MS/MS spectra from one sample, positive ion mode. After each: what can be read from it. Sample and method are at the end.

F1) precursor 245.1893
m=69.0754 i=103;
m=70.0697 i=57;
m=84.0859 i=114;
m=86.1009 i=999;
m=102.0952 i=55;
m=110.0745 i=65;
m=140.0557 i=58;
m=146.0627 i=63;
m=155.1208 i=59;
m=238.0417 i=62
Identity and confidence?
Best ion formula, uncertain: C12H25N2O3+. A better scan would help confirm this. Some main peaks are unassigned, so the spectrum may be mixed. Retention 179 s.

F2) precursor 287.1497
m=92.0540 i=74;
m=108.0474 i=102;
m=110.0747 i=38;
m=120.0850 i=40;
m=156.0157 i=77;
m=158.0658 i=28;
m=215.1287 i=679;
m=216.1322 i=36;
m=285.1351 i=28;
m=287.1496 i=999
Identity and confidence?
Likely formula C12H24O6 ([M+Na]+, ion C12H24NaO6+). Likely class: Carboxylic acids and derivatives. A better scan would help confirm this. Retention 215 s.
Ranked candidates for C12H24O6 [M+Na]+: 3-[2-[2-(2-propoxyethoxy)ethoxy]ethoxy]propanoic acid, CCCOCCOCCOCCOCCC(=O)O: 39%; not listed: 61%

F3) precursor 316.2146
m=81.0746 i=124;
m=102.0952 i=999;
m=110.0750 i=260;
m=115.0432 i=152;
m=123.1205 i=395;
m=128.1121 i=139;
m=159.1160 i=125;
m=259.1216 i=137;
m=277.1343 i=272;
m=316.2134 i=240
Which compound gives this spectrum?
Best ion formula, uncertain: C16H30NO5+. A better scan would help confirm this. Some main peaks are unassigned, so the spectrum may be mixed. Retention 176 s.

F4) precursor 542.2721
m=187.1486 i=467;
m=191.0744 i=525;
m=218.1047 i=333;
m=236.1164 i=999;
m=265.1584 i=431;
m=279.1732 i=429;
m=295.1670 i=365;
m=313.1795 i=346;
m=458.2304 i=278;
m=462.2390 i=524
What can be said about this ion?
Likely formula C25H39N3O10 ([M+H]+, ion C25H40N3O10+). Likely class: Carboxylic acids and derivatives. Retention 206 s.
Ranked candidates for C25H39N3O10 [M+H]+: CC(C)CC(NC(=O)C(NCC(=O)C(O)C(O)C(O)CO)C(C)O)C(=O)NC(Cc1ccccc1)C(=O)O (in silico): 15%; CCC(C)C(NC(=O)C(NCC(=O)C(O)C(O)C(O)CO)C(C)O)C(=O)NC(Cc1ccccc1)C(=O)O (in silico): 3%; not listed: 82%
Annotated peaks: m/z 187.1486 C14H19+; m/z 218.1047 C9H16NO5+; m/z 279.1732 C15H23N2O3+; m/z 295.1670 C15H23N2O4+; m/z 458.2304 C24H32N3O6+ (loss of CH8O4)

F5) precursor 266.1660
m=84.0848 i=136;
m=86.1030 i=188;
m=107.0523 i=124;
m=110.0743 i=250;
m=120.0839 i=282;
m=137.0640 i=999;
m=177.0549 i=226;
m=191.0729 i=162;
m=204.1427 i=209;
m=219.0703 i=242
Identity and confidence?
Neutral losses: C6H12O6 to 86.1030. No confident formula. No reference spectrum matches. Retention 193 s.

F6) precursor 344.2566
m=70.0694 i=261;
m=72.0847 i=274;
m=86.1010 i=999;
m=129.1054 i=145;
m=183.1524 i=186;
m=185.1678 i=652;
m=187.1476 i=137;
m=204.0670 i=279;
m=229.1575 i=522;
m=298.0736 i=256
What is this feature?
Best ion formula, uncertain: C17H34N3O4+. A better scan would help confirm this. Some main peaks are unassigned, so the spectrum may be mixed. Retention 208 s.

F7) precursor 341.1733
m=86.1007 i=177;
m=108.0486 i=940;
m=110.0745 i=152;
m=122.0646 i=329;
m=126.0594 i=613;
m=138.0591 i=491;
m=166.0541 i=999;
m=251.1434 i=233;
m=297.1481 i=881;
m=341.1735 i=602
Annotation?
Reads as metal adduct ion. Retention 179 s.

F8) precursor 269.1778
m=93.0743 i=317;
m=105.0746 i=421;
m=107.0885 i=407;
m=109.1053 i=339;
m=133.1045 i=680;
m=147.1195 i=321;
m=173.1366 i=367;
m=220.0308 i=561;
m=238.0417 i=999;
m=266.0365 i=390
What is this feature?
Best ion formula, uncertain: C15H25O4+. A better scan would help confirm this. Some main peaks are unassigned, so the spectrum may be mixed. Retention 187 s.

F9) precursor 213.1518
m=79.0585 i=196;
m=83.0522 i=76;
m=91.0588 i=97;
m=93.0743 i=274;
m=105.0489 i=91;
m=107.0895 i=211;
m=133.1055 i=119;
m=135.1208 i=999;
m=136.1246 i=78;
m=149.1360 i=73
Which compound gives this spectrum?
Best ion formula, uncertain: C12H21O3+. A better scan would help confirm this. Some main peaks are unassigned, so the spectrum may be mixed. Retention 200 s.

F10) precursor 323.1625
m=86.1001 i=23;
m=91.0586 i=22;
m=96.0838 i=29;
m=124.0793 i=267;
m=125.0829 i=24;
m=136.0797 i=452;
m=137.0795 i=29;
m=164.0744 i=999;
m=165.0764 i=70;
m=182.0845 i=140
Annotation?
Best ion formula, uncertain: C16H23N2O5+. Some main peaks are unassigned, so the spectrum may be mixed. Retention 209 s.

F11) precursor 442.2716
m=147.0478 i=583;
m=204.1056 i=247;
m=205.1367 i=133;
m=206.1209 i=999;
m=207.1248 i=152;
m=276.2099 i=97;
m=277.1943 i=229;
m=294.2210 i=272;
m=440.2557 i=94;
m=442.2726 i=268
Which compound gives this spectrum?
Best ion formula, uncertain: C25H36N3O4+. A better scan would help confirm this. Some main peaks are unassigned, so the spectrum may be mixed. Retention 215 s.

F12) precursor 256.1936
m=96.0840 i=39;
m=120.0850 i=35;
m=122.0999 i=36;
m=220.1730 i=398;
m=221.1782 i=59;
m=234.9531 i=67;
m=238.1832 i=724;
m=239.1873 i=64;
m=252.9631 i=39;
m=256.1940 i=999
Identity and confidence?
Likely formula C14H25NO3 ([M+H]+, ion C14H26NO3+). A better scan would help confirm this. Retention 177 s.
Annotated peaks: m/z 220.1730 C14H22NO+ (loss of 2 H2O); m/z 238.1832 C14H24NO2+ (loss of H2O); m/z 256.1940 precursor

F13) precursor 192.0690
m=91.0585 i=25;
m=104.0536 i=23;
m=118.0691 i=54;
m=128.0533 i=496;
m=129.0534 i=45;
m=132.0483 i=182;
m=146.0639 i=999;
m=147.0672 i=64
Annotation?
Tentatively N-acetyl-dl-methionine, CSCCC(NC(C)=O)C(=O)O (C7H13NO3S, [M+H]+). Likely class: Carboxylic acids and derivatives. Retention 184 s.
Ranked candidates for C7H13NO3S [M+H]+: N-acetyl-dl-methionine, CSCCC(NC(C)=O)C(=O)O: 52%; CC(=O)CNC(CCS)C(=O)O: 5%; not listed: 43%
Annotated peaks: m/z 118.0691 C5H12NS+ (loss of C2H2O3); m/z 128.0533 C6H10NS+ (loss of CH2O2 + H2O); m/z 132.0483 C5H10NOS+ (loss of C2H4O2); m/z 146.0639 C6H12NOS+ (loss of CH2O2)

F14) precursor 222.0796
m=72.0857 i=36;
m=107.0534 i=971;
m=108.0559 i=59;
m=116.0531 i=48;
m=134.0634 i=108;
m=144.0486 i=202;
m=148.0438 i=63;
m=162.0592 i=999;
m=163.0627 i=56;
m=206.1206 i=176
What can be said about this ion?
Likely formula C8H15NO4S ([M+H]+, ion C8H16NO4S+). Retention 204 s.
Annotated peaks: m/z 107.0534 C4H11OS+; m/z 116.0531 C5H10NS+; m/z 134.0634 C5H12NOS+ (loss of C3H4O3); m/z 144.0486 C6H10NOS+ (loss of C2H6O3); m/z 148.0438 C5H10NO2S+ (loss of C3H6O2); m/z 162.0592 C6H12NO2S+ (loss of C2H4O2)

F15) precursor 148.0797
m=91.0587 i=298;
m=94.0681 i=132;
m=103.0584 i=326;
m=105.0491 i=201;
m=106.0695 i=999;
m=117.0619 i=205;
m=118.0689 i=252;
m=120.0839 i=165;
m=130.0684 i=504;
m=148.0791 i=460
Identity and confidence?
Likely formula C6H13NOS ([M+H]+, ion C6H14NOS+). A better scan would help confirm this. Retention 216 s.
Annotated peaks: m/z 91.0587 C4H11S+ (loss of C2H3NO); m/z 103.0584 C5H11S+ (loss of CH3NO); m/z 106.0695 C4H12NS+ (loss of C2H2O); m/z 118.0689 C5H12NS+ (loss of CH2O); m/z 120.0839 C5H14NS+ (loss of CO); m/z 130.0684 C6H12NS+ (loss of H2O); m/z 148.0791 precursor

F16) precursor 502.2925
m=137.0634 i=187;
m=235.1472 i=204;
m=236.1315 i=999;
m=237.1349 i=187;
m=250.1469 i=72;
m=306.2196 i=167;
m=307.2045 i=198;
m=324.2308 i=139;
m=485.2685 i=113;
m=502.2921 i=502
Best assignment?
Best ion formula, uncertain: C27H40N3O6+. Retention 212 s.
Ranked candidates for C27H39N3O6 [M+H]+: COc1cc(CCC(=O)NCCCN(CCCCN)C(=O)CCc2ccc(O)c(OC)c2)ccc1O (in silico): 9%; COc1cc(CCC(=O)NCCCCNCCCNC(=O)CCc2ccc(O)c(OC)c2)ccc1O (in silico): 4%; not listed: 87%
Annotated peaks: m/z 235.1472 C13H19N2O2+; m/z 236.1315 C13H18NO3+; m/z 250.1469 C14H20NO3+; m/z 306.2196 C17H28N3O2+; m/z 307.2045 C17H27N2O3+; m/z 324.2308 C17H30N3O3+; m/z 485.2685 C27H37N2O6+ (loss of NH3); m/z 502.2921 precursor

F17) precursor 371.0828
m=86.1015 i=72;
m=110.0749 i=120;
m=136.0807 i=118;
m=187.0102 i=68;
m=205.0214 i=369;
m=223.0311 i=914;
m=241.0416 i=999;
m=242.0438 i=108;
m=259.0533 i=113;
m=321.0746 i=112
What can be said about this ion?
Reads as metal adduct ion. A better scan would help confirm this. Retention 198 s.

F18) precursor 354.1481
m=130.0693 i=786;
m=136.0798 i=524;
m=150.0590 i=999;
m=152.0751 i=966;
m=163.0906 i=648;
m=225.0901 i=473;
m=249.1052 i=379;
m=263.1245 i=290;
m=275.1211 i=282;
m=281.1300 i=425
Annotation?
Best ion formula, uncertain: C19H20N3O4+. Some main peaks are unassigned, so the spectrum may be mixed. Retention 193 s.

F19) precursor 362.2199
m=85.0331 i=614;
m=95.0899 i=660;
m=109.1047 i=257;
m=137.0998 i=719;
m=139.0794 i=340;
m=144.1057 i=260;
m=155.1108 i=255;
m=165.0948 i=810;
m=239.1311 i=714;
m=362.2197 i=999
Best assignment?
Best ion formula, uncertain: C17H32NO7+. Some main peaks are unassigned, so the spectrum may be mixed. Retention 179 s.

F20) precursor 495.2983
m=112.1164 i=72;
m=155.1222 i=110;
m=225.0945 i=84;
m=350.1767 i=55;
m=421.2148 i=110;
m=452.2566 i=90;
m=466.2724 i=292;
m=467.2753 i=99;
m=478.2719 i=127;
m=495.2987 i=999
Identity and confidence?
Likely formula C28H38N4O4 ([M+H]+, ion C28H39N4O4+). Likely class: Macrolactams. Retention 195 s.
Ranked candidates for C28H38N4O4 [M+H]+: O=C1CC2NCCCNCCCCN(CCCN1)C(=O)CCc1ccc(O)c(c1)Oc1ccc2cc1 (in silico): 17%; not listed: 83%
Annotated peaks: m/z 225.0945 C15H13O2+; m/z 350.1767 C22H24NO3+; m/z 421.2148 C25H29N2O4+ (loss of C3H10N2); m/z 452.2566 C26H34N3O4+ (loss of C2H5N); m/z 466.2724 C27H36N3O4+ (loss of CH3N); m/z 478.2719 C28H36N3O4+ (loss of NH3); m/z 495.2987 precursor

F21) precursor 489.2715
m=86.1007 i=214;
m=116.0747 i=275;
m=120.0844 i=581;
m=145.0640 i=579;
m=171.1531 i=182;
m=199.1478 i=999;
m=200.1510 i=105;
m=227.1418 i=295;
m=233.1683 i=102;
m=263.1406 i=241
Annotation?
Best ion formula, uncertain: C25H37N4O6+. Retention 221 s.
Annotated peaks: m/z 199.1478 C15H19+; m/z 227.1418 C11H19N2O3+; m/z 263.1406 C14H19N2O3+

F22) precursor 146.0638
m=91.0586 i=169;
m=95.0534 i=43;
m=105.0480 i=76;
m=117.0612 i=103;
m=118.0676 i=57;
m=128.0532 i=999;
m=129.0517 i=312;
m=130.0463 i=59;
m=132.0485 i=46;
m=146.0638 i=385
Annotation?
Likely formula C6H11NOS ([M+H]+, ion C6H12NOS+). A better scan would help confirm this. Retention 185 s.
Annotated peaks: m/z 91.0586 C4H11S+ (loss of C2HNO); m/z 128.0532 C6H10NS+ (loss of H2O); m/z 132.0485 C5H10NOS+ (loss of CH2); m/z 146.0638 precursor

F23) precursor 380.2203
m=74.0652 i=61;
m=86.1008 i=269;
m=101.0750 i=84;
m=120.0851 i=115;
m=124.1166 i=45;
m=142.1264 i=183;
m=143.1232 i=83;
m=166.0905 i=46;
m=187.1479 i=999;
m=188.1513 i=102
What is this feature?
[M+H]+ of C19H29N3O5; a weak lead is Thr-Ile-Phe, CCC(C)C(NC(=O)C(N)C(C)O)C(=O)NC(Cc1ccccc1)C(=O)O or something close to it. Likely class: Polypeptides. A better scan would help confirm this. Retention 210 s.
Ranked candidates for C19H29N3O5 [M+H]+: Thr-Ile-Phe, CCC(C)C(NC(=O)C(N)C(C)O)C(=O)NC(Cc1ccccc1)C(=O)O: 7%; Ile-Thr-Phe, CCC(C)C(N)C(=O)NC(C(=O)NC(Cc1ccccc1)C(=O)O)C(C)O: 4%; Leu-Thr-Phe, CC(C)CC(N)C(=O)NC(C(=O)NC(Cc1ccccc1)C(=O)O)C(C)O: 4%; Thr-Leu-Phe, CC(C)CC(NC(=O)C(N)C(C)O)C(=O)NC(Cc1ccccc1)C(=O)O: 3%; not listed: 82%
Annotated peaks: m/z 187.1479 C14H19+

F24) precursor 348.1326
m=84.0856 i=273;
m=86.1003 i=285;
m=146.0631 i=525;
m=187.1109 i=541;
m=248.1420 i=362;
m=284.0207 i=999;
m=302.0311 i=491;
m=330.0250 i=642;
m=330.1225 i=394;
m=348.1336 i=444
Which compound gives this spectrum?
Neutral losses: H2O to 330.1225. No confident formula. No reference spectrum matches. Retention 180 s.

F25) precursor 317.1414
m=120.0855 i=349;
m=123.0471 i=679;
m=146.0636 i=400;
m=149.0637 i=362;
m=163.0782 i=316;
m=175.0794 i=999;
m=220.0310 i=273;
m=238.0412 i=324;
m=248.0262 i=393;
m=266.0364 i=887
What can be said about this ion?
Best ion formula, uncertain: C18H21O5+. A better scan would help confirm this. Some main peaks are unassigned, so the spectrum may be mixed. Retention 189 s.

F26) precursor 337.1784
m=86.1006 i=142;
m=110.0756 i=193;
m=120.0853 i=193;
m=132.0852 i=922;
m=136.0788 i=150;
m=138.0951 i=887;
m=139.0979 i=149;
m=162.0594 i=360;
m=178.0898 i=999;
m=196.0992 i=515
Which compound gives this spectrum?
Best ion formula, uncertain: C15H26N2NaO5+. Another ion of the same compound would help confirm this. Some main peaks are unassigned, so the spectrum may be mixed. Retention 199 s.

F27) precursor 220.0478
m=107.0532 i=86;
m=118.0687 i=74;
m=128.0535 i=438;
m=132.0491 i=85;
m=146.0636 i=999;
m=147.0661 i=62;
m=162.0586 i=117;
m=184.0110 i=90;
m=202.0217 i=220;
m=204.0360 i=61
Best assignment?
Formula candidates: C8H14NO2S2+ 0.30. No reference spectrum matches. Retention 185 s.

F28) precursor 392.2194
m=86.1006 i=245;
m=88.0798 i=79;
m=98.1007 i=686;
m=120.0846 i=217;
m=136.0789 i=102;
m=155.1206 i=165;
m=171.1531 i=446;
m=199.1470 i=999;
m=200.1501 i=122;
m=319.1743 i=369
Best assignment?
Best ion formula, uncertain: C20H30N3O5+. A better scan would help confirm this. Some main peaks are unassigned, so the spectrum may be mixed. Retention 207 s.

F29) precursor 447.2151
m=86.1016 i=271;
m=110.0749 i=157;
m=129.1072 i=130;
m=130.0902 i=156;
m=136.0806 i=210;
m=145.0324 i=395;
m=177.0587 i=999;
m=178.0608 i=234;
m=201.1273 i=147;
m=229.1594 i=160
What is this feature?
No confident formula. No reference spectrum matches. Retention 175 s.

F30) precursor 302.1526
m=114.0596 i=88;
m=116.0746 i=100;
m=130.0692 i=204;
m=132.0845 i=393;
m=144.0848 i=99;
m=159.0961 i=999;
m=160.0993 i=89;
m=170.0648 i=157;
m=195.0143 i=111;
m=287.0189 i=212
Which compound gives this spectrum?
Best ion formula, uncertain: C16H20N3O3+. A better scan would help confirm this. Some main peaks are unassigned, so the spectrum may be mixed. Retention 195 s.

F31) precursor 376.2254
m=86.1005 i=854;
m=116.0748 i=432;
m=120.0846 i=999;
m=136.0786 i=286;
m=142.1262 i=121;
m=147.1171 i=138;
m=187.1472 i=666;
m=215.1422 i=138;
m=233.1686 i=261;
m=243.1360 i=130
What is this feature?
Composition C20H30N3O4+; not identified further. Some main peaks are unassigned, so the spectrum may be mixed. Retention 208 s.

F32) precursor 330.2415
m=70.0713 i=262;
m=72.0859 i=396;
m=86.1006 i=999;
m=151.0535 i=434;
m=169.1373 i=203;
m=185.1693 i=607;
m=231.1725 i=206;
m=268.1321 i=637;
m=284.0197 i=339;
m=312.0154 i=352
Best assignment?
Best ion formula, uncertain: C16H32N3O4+. A better scan would help confirm this. Some main peaks are unassigned, so the spectrum may be mixed. Retention 191 s.

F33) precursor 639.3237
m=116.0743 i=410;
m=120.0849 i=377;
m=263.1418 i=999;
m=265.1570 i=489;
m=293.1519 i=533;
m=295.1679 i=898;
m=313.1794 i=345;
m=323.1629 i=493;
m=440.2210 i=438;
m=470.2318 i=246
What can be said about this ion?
Best ion formula, uncertain: C30H47N4O11+. Retention 213 s.
Ranked candidates for C30H46N4O11 [M+H]+: CC(C)CC(NC(=O)C(NCC(=O)C(O)C(O)C(O)CO)C(C)O)C(=O)NC(Cc1ccccc1)C(=O)N1CCCC1C(=O)O (in silico): 14%; not listed: 86%
Annotated peaks: m/z 263.1418 C14H19N2O3+; m/z 265.1570 C14H21N2O3+; m/z 293.1519 C15H21N2O4+; m/z 295.1679 C15H23N2O4+; m/z 323.1629 C16H23N2O5+

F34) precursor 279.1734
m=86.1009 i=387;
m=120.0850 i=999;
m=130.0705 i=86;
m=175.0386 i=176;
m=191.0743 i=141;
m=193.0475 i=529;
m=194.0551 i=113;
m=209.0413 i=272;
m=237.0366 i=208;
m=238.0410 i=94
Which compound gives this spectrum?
Composition C15H23N2O3+; not identified further. A better scan would help confirm this. Some main peaks are unassigned, so the spectrum may be mixed. Retention 194 s.

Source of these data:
Source: Mus musculus
Acquired on: impact
Preparation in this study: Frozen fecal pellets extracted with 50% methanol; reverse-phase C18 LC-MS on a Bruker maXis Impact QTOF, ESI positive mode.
Health: Chagas disease (infected)
Method: LC-MS C18 positive ESI, maXis Impact
Time: day 21 post-infection
Latitude and longitude as deposited: 32.84 N, 117.26 W
Extract: 50% methanol
Material: feces
Treatment: Trypanosoma cruzi infection (CL+Luc)
Infection phase: post
MassIVE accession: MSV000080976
